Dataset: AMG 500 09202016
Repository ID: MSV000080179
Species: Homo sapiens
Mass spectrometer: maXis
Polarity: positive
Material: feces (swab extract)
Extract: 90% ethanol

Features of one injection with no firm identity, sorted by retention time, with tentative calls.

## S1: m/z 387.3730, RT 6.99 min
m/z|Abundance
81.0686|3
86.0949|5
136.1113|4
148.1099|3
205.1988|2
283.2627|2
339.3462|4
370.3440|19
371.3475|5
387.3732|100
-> Best ion formula, uncertain: C26H47N2+.
Peak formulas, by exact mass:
- 387.3732: C26H47N2+ (precursor)
- 370.3440: C26H44N+ (loss of NH3)
- 136.1113: C9H14N+
- 81.0686: C6H9+

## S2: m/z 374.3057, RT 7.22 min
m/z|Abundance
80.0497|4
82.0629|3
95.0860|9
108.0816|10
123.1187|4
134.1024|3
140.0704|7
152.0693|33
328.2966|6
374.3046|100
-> Best ion formula, uncertain: C24H40NO2+.
Peak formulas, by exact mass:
- 374.3046: C24H40NO2+ (precursor)
- 152.0693: C8H10NO2+
- 140.0704: C7H10NO2+
- 95.0860: C7H11+
- 80.0497: C5H6N+

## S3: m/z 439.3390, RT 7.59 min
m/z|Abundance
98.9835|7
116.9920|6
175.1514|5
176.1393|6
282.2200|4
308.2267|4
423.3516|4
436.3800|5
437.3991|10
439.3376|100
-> No formula scored well. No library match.
